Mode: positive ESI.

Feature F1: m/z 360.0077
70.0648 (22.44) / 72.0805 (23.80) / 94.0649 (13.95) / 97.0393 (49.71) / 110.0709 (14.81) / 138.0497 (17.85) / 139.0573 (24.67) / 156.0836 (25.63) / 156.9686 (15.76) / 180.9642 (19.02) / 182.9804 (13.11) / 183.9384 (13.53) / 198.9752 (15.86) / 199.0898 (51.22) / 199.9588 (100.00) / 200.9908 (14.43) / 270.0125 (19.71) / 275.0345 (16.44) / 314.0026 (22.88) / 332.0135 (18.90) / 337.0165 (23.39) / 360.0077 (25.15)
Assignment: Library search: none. Formula: undetermined. Mass differences fit CH2O2 to 314.0026. Small ions: 110.0709 C5H8N3+, 97.0393 C4H5N2O+, 94.0649 C6H8N+, 72.0805 C4H10N+, 70.0648 C4H8N+. Possible markers: 70.0648 (proline immonium). Observed at 89 s.

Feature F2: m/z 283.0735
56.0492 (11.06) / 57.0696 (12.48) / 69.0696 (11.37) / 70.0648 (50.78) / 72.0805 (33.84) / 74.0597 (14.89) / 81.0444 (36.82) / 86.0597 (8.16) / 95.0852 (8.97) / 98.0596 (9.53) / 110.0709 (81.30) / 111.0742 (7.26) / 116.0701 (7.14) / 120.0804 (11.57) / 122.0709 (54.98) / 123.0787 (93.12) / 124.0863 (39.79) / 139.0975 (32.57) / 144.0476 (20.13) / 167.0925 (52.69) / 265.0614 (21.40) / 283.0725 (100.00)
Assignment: C10H16N2NaO4S+; most likely C10H16N2O4S as [M+Na]+. No structure assigned. Another ion of the same compound would help confirm this. Estimated probability 0.89. Observed at 87 s.
Peaks:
- 283.0725: C10H16N2NaO4S+ (precursor)
- 265.0614: C10H14N2NaO3S+ loss of H2O
- 144.0476: C6H10NOS+ loss of C4H6NNaO3
- 123.0787: C6H12NaO+ loss of C4H4N2O3S
- 120.0804: C8H10N+ loss of C2H6NNaO4S
- 116.0701: C5H10NO2+ loss of C5H6NNaO2S
- 98.0596: C5H8NO+ loss of C5H8NNaO3S
- 95.0852: C7H11+ loss of C3H5N2NaO4S
- 86.0597: C4H8NO+ loss of C6H8NNaO3S
- 81.0444: C4H5N2+
- 74.0597: C3H8NO+
- 72.0805: C4H10N+
- 70.0648: C4H8N+
- 69.0696: C5H9+
- 57.0696: C4H9+
- 56.0492: C3H6N+

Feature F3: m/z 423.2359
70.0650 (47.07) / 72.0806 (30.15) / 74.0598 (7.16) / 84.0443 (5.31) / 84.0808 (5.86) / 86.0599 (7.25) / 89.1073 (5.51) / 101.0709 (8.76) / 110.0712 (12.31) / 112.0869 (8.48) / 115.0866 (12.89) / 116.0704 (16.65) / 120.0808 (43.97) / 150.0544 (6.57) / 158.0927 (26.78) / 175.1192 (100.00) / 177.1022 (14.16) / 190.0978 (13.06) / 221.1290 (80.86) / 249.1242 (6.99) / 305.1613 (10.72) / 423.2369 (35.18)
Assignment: C19H31N6O5+; most likely C19H30N6O5 as [M+H]+. No structure assigned. Estimated probability 0.83. Observed at 82 s.
Structure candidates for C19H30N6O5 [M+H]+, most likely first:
- Thr-Phe-Arg, CC(O)C(N)C(=O)NC(Cc1ccccc1)C(=O)NC(CCCN=C(N)N)C(=O)O: 7%
- Phe-Thr-Arg, CC(O)C(NC(=O)C(N)Cc1ccccc1)C(=O)NC(CCCN=C(N)N)C(=O)O: 5%
- N=C(N)NCCCC(NC(=O)C(CCO)NC(=O)C(N)Cc1ccccc1)C(=O)O (in silico): 4%
- other: 84%
Peaks:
- 423.2369: C19H31N6O5+ (precursor)
- 305.1613: C15H21N4O3+ loss of C4H10N2O2
- 249.1242: C13H17N2O3+ loss of C6H14N4O2
- 221.1290: C12H17N2O2+
- 190.0978: C10H12N3O+
- 177.1022: C10H13N2O+
- 175.1192: C6H15N4O2+
- 158.0927: C6H12N3O2+
- 150.0544: C8H8NO2+
- 120.0808: C8H10N+
- 116.0704: C5H10NO2+
- 115.0866: C5H11N2O+
- 112.0869: C5H10N3+
- 110.0712: C5H8N3+
- 101.0709: C4H9N2O+
- 89.1073: C4H13N2+
- 86.0599: C4H8NO+
- 84.0808: C5H10N+
- 84.0443: C4H6NO+
- 74.0598: C3H8NO+
- 72.0806: C4H10N+
- 70.0650: C4H8N+

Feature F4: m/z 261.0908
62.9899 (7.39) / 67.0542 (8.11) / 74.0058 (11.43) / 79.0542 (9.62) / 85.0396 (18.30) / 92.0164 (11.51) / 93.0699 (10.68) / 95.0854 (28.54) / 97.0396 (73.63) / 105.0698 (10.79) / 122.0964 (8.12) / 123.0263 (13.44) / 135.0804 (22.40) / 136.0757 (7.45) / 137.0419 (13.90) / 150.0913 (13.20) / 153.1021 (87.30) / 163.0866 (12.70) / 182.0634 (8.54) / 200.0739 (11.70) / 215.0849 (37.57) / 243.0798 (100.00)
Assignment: Tentatively Biotin sulfoxide, O=C(O)CCCCC1C2NC(=O)NC2C[S+]1[O-] or a related isomer (C10H16N2O4S, [M+H]+). Estimated probability 0.51. Observed at 92 s.
Structure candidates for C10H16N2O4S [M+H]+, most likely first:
- Biotin sulfoxide, O=C(O)CCCCC1C2NC(=O)NC2C[S+]1[O-]: 42%
- O=C(O)CCCCC1SC(O)C2NC(=O)NC12: 4%
- O=C(O)CCCCC1SCC2NC(=O)NC21O: 4%
- other: 50%
Peaks:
- 243.0798: C10H15N2O3S+ loss of H2O
- 215.0849: C9H15N2O2S+ loss of CH2O2
- 200.0739: C9H14NO2S+ loss of CH3NO2
- 182.0634: C9H12NOS+ loss of CH5NO3
- 163.0866: C9H11N2O+ loss of CH6O3S
- 153.1021: C8H13N2O+ loss of C2H4O3S
- 150.0913: C9H12NO+ loss of CH5NO3S
- 137.0419: C8H9S+ loss of C2H8N2O4
- 136.0757: C8H10NO+ loss of C2H7NO3S
- 135.0804: C9H11O+ loss of CH6N2O3S
- 123.0263: C7H7S+ loss of C3H10N2O4
- 122.0964: C8H12N+ loss of C2H5NO4S
- 105.0698: C8H9+ loss of C2H8N2O4S
- 97.0396: C4H5N2O+ loss of C6H12O3S
- 95.0854: C7H11+ loss of C3H6N2O4S
- 93.0699: C7H9+ loss of C3H8N2O4S
- 92.0164: C2H6NOS+ loss of C8H11NO3
- 85.0396: C3H5N2O+ loss of C7H12O3S
- 79.0542: C6H7+ loss of C4H10N2O4S
- 74.0058: C2H4NS+ loss of C8H13NO4
- 67.0542: C5H7+ loss of C5H10N2O4S
- 62.9899: CH3OS+ loss of C9H14N2O3

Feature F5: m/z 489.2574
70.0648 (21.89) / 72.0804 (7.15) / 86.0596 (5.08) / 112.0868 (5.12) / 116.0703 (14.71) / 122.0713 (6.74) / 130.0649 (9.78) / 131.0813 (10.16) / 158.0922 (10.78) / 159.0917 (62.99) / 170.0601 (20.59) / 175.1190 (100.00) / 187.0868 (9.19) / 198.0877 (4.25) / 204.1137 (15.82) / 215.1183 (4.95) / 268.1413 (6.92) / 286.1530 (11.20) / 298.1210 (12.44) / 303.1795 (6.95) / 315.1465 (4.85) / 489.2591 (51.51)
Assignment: C22H33N8O5+; most likely C22H32N8O5 as [M+H]+. No structure assigned. Estimated probability 0.79. Observed at 89 s.
Structure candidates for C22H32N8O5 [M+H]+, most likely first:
- WQR, NC(=O)CCC(NC(=O)C(N)Cc1c[nH]c2ccccc12)C(=O)NC(CCCN=C(N)N)C(=O)O: 20%
- NC(=O)CCC(N)C(=O)NC(Cc1c[nH]c2ccccc12)C(=O)NC(CCCN=C(N)N)C(=O)O: 4%
- other: 76%
Peaks:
- 489.2591: C22H33N8O5+ (precursor)
- 268.1413: C11H18N5O3+
- 215.1183: C13H15N2O+
- 204.1137: C11H14N3O+
- 198.0877: C8H12N3O3+
- 187.0868: C11H11N2O+
- 175.1190: C6H15N4O2+
- 170.0601: C11H8NO+
- 159.0917: C10H11N2+
- 158.0922: C6H12N3O2+
- 131.0813: C5H11N2O2+
- 130.0649: C9H8N+
- 122.0713: C6H8N3+
- 116.0703: C5H10NO2+
- 112.0868: C5H10N3+
- 86.0596: C4H8NO+
- 72.0804: C4H10N+
- 70.0648: C4H8N+

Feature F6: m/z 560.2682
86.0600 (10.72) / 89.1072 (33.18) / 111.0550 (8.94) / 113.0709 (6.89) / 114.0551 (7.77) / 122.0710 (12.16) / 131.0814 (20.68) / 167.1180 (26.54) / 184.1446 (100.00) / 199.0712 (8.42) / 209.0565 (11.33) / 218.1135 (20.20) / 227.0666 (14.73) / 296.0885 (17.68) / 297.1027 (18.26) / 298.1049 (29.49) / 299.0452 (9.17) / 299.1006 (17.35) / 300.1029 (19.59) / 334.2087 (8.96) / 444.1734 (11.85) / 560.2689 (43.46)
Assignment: Ion formula probably C22H38N7O10+. Estimated probability 0.79. Observed at 89 s.
Peaks:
- 560.2689: C22H38N7O10+ (precursor)
- 444.1734: C17H26N5O9+ loss of C5H12N2O
- 334.2087: C13H28N5O5+
- 298.1049: C13H12N7O2+
- 227.0666: C9H11N2O5+
- 218.1135: C8H16N3O4+
- 199.0712: C8H11N2O4+
- 184.1446: C9H18N3O+
- 167.1180: C9H15N2O+
- 131.0814: C5H11N2O2+
- 122.0710: C6H8N3+
- 114.0551: C5H8NO2+
- 113.0709: C5H9N2O+
- 111.0550: C5H7N2O+
- 89.1072: C4H13N2+
- 86.0600: C4H8NO+

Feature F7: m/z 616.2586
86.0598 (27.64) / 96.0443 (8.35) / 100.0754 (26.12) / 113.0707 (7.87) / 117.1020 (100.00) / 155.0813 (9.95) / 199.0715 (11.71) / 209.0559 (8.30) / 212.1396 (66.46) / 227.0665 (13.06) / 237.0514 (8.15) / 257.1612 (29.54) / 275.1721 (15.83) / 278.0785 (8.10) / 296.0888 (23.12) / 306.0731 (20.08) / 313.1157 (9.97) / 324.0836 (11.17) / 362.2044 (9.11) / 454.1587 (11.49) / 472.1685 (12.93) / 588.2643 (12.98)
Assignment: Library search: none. Formula: undetermined. Mass differences fit CO to 588.2643. Small ions: 155.0813 C7H11N2O2+, 117.1020 C5H13N2O+, 113.0707 C5H9N2O+, 100.0754 C5H10NO+, 96.0443 C5H6NO+, 86.0598 C4H8NO+. Observed at 87 s.

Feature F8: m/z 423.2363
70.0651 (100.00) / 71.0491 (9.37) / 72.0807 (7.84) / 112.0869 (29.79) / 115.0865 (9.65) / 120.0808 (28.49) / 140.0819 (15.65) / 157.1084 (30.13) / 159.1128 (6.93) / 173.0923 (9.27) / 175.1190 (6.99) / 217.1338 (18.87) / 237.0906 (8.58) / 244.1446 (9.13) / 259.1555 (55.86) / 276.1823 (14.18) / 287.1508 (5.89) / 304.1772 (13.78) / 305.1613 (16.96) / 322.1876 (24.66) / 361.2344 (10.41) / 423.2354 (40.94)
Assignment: Tentatively Arg-Phe-Thr, CC(O)C(NC(=O)C(Cc1ccccc1)NC(=O)C(N)CCCN=C(N)N)C(=O)O or a related isomer (C19H30N6O5, [M+H]+). Estimated probability 0.52. Observed at 96 s.
Structure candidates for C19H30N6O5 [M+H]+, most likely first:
- Arg-Phe-Thr, CC(O)C(NC(=O)C(Cc1ccccc1)NC(=O)C(N)CCCN=C(N)N)C(=O)O: 41%
- other: 59%
Peaks:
- 423.2354: C19H31N6O5+ (precursor)
- 361.2344: C18H29N6O2+ loss of CH2O3
- 322.1876: C15H24N5O3+ loss of C4H7NO2
- 305.1613: C15H21N4O3+ loss of C4H10N2O2
- 304.1772: C15H22N5O2+ loss of C4H9NO3
- 287.1508: C15H19N4O2+ loss of C4H12N2O3
- 276.1823: C14H22N5O+ loss of C5H9NO4
- 259.1555: C14H19N4O+ loss of C5H12N2O4
- 244.1446: C14H18N3O+ loss of C5H13N3O4
- 217.1338: C13H17N2O+
- 175.1190: C6H15N4O2+
- 173.0923: C7H13N2O3+
- 157.1084: C6H13N4O+
- 140.0819: C6H10N3O+
- 120.0808: C8H10N+
- 115.0865: C5H11N2O+
- 112.0869: C5H10N3+
- 72.0807: C4H10N+
- 71.0491: C4H7O+
- 70.0651: C4H8N+

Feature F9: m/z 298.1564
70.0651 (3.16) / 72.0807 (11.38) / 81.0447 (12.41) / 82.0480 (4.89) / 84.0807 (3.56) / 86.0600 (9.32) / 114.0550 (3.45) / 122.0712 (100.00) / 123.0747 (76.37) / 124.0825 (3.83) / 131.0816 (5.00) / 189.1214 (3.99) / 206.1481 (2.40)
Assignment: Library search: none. Formula: undetermined. Small ions: 122.0712 C6H8N3+, 86.0600 C4H8NO+, 81.0447 C4H5N2+, 72.0807 C4H10N+. Observed at 89 s.

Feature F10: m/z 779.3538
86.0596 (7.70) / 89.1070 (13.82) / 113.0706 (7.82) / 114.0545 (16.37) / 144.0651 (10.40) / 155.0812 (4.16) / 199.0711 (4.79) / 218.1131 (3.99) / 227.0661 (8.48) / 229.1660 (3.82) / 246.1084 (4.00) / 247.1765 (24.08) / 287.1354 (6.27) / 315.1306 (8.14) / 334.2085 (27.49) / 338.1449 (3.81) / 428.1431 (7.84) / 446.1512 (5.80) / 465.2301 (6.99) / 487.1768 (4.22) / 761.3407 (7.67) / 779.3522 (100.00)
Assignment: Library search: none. Formula: undetermined. Mass differences fit H2O to 761.3407. Small ions: 155.0812 C7H11N2O2+, 144.0651 C6H10NO3+, 114.0545 C5H8NO2+, 113.0706 C5H9N2O+, 89.1070 C4H13N2+, 86.0596 C4H8NO+. Observed at 83 s.

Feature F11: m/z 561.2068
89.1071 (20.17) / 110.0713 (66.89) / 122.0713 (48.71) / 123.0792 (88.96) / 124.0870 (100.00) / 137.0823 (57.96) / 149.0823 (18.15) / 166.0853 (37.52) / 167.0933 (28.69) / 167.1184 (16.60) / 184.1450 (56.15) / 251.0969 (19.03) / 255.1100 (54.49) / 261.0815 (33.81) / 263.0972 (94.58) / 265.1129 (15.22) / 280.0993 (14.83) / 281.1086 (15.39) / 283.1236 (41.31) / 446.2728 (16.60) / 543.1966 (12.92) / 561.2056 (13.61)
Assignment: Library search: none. Formula: undetermined. Mass differences fit H2O to 543.1966. Small ions: 167.1184 C9H15N2O+, 149.0823 C7H9N4+, 137.0823 C6H9N4+, 124.0870 C6H10N3+, 122.0713 C6H8N3+, 110.0713 C5H8N3+, 89.1071 C4H13N2+. Possible markers: 110.0713 (histidine immonium). Observed at 97 s.

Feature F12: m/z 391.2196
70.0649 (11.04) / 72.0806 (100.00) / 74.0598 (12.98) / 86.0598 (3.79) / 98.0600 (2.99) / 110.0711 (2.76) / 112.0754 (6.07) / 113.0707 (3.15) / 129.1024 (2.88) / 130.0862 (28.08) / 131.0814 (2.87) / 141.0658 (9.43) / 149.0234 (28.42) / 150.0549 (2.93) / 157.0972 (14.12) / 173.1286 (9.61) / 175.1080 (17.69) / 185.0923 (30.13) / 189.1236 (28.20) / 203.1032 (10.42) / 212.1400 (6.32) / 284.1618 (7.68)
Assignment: Ion formula probably C16H31N4O7+. Another ion of the same compound would help confirm this. Estimated probability 0.54. Observed at 97 s.
Peaks:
- 212.1400: C10H18N3O2+ loss of C6H13NO5
- 203.1032: C8H15N2O4+ loss of C8H16N2O3
- 189.1236: C8H17N2O3+
- 185.0923: C8H13N2O3+
- 175.1080: C7H15N2O3+
- 173.1286: C8H17N2O2+
- 157.0972: C7H13N2O2+
- 149.0234: C8H5O3+
- 141.0658: C6H9N2O2+
- 130.0862: C6H12NO2+
- 112.0754: C6H10NO+
- 74.0598: C3H8NO+
- 72.0806: C4H10N+
- 70.0649: C4H8N+

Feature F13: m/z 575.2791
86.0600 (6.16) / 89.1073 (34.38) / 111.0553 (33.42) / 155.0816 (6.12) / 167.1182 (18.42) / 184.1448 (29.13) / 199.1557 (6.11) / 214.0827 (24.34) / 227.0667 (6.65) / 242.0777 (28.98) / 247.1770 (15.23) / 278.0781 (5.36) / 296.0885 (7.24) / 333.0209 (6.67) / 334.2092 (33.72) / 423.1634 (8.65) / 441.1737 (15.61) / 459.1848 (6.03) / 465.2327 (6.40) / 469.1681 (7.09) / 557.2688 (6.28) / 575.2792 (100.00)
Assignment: C22H39N8O10+; most likely C22H38N8O10 as [M+H]+. No structure assigned. Estimated probability 0.77. Observed at 91 s.
Peaks:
- 575.2792: C22H39N8O10+ (precursor)
- 557.2688: C22H37N8O9+ loss of H2O
- 441.1737: C17H25N6O8+ loss of C5H14N2O2
- 423.1634: C19H25N3O8+•
- 334.2092: C13H28N5O5+
- 247.1770: C10H23N4O3+
- 227.0667: C9H11N2O5+
- 214.0827: C8H12N3O4+
- 199.1557: C9H19N4O+
- 184.1448: C9H18N3O+
- 167.1182: C9H15N2O+
- 155.0816: C7H11N2O2+
- 111.0553: C5H7N2O+
- 89.1073: C4H13N2+
- 86.0600: C4H8NO+

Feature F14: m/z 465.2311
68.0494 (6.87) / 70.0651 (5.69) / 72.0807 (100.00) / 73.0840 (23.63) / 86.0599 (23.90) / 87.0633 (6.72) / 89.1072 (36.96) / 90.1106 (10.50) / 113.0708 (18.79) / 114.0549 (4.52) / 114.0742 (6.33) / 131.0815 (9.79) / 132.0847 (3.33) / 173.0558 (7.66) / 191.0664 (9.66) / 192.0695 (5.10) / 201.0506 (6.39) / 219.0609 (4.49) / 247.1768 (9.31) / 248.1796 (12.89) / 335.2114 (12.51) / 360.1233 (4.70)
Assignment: C17H33N6O9+; most likely C17H32N6O9 as [M+H]+. No structure assigned. This scan alone may not settle the call. Estimated probability 0.89. Observed at 81 s.
Structure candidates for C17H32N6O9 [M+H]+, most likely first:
- NCCCCNC(=O)C(CCCN(O)C=O)NC(=O)C(CO)NC(=O)C(N)C(O)C(=O)O (in silico): 14%
- other: 86%
Peaks:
- 247.1768: C10H23N4O3+
- 219.0609: C7H11N2O6+
- 201.0506: C7H9N2O5+
- 191.0664: C6H11N2O5+
- 173.0558: C6H9N2O4+
- 131.0815: C5H11N2O2+
- 114.0549: C5H8NO2+
- 113.0708: C5H9N2O+
- 89.1072: C4H13N2+
- 86.0599: C4H8NO+
- 72.0807: C4H10N+
- 70.0651: C4H8N+
- 68.0494: C4H6N+

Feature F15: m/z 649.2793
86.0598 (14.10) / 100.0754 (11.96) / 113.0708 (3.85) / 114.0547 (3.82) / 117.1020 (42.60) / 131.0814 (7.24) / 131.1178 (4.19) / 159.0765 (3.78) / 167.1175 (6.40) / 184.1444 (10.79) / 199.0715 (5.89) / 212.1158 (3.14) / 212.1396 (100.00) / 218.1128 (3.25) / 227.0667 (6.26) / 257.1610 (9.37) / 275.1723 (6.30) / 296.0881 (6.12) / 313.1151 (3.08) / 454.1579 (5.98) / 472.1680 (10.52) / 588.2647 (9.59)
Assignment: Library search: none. Tentative formulas, best first: C24H41N8O13+, score 0.12. Small ions: 131.0814 C5H11N2O2+, 117.1020 C5H13N2O+, 100.0754 C5H10NO+, 86.0598 C4H8NO+. Observed at 98 s.

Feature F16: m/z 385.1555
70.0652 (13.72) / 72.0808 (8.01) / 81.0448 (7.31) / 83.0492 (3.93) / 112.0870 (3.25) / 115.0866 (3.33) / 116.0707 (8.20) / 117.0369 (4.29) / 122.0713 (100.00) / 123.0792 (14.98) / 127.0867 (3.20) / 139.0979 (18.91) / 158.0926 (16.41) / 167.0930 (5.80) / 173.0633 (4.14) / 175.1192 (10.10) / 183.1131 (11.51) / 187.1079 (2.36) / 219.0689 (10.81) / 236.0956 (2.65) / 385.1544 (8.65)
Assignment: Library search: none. Tentative formulas, best first: C16H25N4O5S+, score 0.23. Small ions: 167.0930 C7H11N4O+, 158.0926 C6H12N3O2+, 139.0979 C6H11N4+, 122.0713 C6H8N3+, 116.0707 C5H10NO2+, 81.0448 C4H5N2+, 72.0808 C4H10N+, 70.0652 C4H8N+. Observed at 90 s.

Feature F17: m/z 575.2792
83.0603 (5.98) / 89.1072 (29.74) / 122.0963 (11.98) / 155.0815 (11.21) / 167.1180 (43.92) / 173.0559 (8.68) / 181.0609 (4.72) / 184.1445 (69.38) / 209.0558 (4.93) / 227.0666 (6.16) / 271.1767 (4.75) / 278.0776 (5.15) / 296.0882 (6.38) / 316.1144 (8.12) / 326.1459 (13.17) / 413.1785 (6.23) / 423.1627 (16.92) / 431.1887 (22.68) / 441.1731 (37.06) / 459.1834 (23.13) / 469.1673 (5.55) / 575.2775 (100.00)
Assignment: C22H39N8O10+; most likely C22H38N8O10 as [M+H]+. No structure assigned. This scan alone may not settle the call. Estimated probability 0.72. Observed at 85 s.
Peaks:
- 575.2775: C22H39N8O10+ (precursor)
- 459.1834: C17H27N6O9+ loss of C5H12N2O
- 441.1731: C17H25N6O8+ loss of C5H14N2O2
- 431.1887: C16H27N6O8+ loss of C6H12N2O2
- 423.1627: C19H25N3O8+•
- 413.1785: C16H25N6O7+ loss of C6H14N2O3
- 271.1767: C12H23N4O3+
- 227.0666: C9H11N2O5+
- 209.0558: C9H9N2O4+
- 184.1445: C9H18N3O+
- 181.0609: C8H9N2O3+
- 173.0559: C6H9N2O4+
- 167.1180: C9H15N2O+
- 155.0815: C7H11N2O2+
- 122.0963: C8H12N+
- 89.1072: C4H13N2+
- 83.0603: C4H7N2+

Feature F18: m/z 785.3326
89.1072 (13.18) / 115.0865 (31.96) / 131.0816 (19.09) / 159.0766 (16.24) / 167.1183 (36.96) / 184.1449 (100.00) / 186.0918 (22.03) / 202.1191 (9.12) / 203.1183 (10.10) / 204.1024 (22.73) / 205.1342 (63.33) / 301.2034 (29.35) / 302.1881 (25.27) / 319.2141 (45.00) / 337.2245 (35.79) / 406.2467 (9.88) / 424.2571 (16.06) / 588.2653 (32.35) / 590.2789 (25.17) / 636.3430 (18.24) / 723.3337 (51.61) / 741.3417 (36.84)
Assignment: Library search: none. Formula: undetermined. Mass differences fit CO2 to 741.3417. Small ions: 167.1183 C9H15N2O+, 159.0766 C6H11N2O3+, 131.0816 C5H11N2O2+, 115.0865 C5H11N2O+, 89.1072 C4H13N2+. Observed at 80 s.

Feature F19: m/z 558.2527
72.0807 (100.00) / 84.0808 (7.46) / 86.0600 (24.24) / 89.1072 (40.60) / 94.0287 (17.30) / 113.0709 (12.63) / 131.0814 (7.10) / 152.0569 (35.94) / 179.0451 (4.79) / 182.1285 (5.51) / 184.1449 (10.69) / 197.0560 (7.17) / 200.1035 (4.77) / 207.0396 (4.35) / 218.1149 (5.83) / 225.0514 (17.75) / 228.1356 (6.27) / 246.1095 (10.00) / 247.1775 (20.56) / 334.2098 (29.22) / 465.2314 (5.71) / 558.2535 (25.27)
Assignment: Ion formula probably C22H36N7O10+. Another ion of the same compound would help confirm this. Estimated probability 0.78. Observed at 84 s.
Peaks:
- 558.2535: C22H36N7O10+ (precursor)
- 465.2314: C17H33N6O9+ loss of C5H3NO
- 247.1775: C10H23N4O3+
- 218.1149: C9H12N7+
- 207.0396: C9H7N2O4+
- 200.1035: C8H14N3O3+
- 197.0560: C8H9N2O4+
- 184.1449: C9H18N3O+
- 182.1285: C9H16N3O+
- 179.0451: C8H7N2O3+
- 152.0569: C5H6N5O+
- 131.0814: C5H11N2O2+
- 113.0709: C5H9N2O+
- 94.0287: C5H4NO+
- 89.1072: C4H13N2+
- 86.0600: C4H8NO+
- 84.0808: C5H10N+
- 72.0807: C4H10N+

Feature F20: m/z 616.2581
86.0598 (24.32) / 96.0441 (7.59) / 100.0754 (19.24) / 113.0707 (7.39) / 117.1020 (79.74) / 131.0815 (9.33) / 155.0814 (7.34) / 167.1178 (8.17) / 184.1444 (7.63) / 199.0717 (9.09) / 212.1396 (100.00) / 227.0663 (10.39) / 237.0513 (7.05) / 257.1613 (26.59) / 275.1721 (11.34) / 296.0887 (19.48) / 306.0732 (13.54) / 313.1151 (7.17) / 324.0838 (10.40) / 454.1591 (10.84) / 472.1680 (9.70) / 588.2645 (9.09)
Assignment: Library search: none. Formula: undetermined. Small ions: 167.1178 C9H15N2O+, 155.0814 C7H11N2O2+, 131.0815 C5H11N2O2+, 117.1020 C5H13N2O+, 113.0707 C5H9N2O+, 100.0754 C5H10NO+, 96.0441 C5H6NO+, 86.0598 C4H8NO+. Observed at 83 s.

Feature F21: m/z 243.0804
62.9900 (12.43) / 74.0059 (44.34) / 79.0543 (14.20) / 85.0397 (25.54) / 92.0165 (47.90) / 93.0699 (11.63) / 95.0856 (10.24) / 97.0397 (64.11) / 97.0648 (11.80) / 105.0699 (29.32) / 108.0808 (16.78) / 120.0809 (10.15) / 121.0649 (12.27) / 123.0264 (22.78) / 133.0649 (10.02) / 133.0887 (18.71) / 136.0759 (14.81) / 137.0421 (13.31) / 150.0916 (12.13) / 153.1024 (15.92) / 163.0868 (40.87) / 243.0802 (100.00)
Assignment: Ion formula probably C10H15N2O3S+. Estimated probability 0.75. Observed at 87 s.
Peaks:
- 243.0802: C10H15N2O3S+ (precursor)
- 163.0868: C9H11N2O+ loss of CH4O2S
- 153.1024: C8H13N2O+ loss of C2H2O2S
- 150.0916: C9H12NO+ loss of CH3NO2S
- 137.0421: C8H9S+ loss of C2H6N2O3
- 136.0759: C8H10NO+ loss of C2H5NO2S
- 133.0649: C9H9O+ loss of CH6N2O2S
- 123.0264: C7H7S+ loss of C3H8N2O3
- 121.0649: C8H9O+ loss of C2H6N2O2S
- 120.0809: C8H10N+ loss of C2H5NO3S
- 108.0808: C7H10N+ loss of C3H5NO3S
- 105.0699: C8H9+ loss of C2H6N2O3S
- 97.0648: C6H9O+ loss of C4H6N2O2S
- 97.0397: C4H5N2O+ loss of C6H10O2S
- 95.0856: C7H11+ loss of C3H4N2O3S
- 93.0699: C7H9+ loss of C3H6N2O3S
- 92.0165: C2H6NOS+ loss of C8H9NO2
- 85.0397: C3H5N2O+ loss of C7H10O2S
- 79.0543: C6H7+ loss of C4H8N2O3S
- 74.0059: C2H4NS+ loss of C8H11NO3
- 62.9900: CH3OS+ loss of C9H12N2O2

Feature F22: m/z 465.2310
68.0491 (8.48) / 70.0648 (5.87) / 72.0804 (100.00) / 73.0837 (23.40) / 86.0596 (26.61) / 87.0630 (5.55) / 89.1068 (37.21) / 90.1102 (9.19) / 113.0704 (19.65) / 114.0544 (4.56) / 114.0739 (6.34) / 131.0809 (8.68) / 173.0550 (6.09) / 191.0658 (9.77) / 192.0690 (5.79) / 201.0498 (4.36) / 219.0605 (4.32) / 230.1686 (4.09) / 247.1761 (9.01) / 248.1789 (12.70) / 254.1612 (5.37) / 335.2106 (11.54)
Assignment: C17H33N6O9+; most likely C17H32N6O9 as [M+H]+. No structure assigned. This scan alone may not settle the call. Estimated probability 0.86. Observed at 85 s.
Structure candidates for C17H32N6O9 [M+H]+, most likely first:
- NCCCCNC(=O)C(CCCN(O)C=O)NC(=O)C(CO)NC(=O)C(N)C(O)C(=O)O (in silico): 14%
- other: 86%
Peaks:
- 254.1612: C11H20N5O2+
- 247.1761: C10H23N4O3+
- 219.0605: C7H11N2O6+
- 201.0498: C7H9N2O5+
- 191.0658: C6H11N2O5+
- 173.0550: C6H9N2O4+
- 131.0809: C5H11N2O2+
- 114.0544: C5H8NO2+
- 113.0704: C5H9N2O+
- 89.1068: C4H13N2+
- 86.0596: C4H8NO+
- 72.0804: C4H10N+
- 70.0648: C4H8N+
- 68.0491: C4H6N+

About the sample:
Sample origin: Burkholderia
Acquired on: Orbitrap ID-X
Sample metadata: genotype: empty vector control; extract: XAD resin; method: Orbitrap ID-X LC-MS/MS
Dataset: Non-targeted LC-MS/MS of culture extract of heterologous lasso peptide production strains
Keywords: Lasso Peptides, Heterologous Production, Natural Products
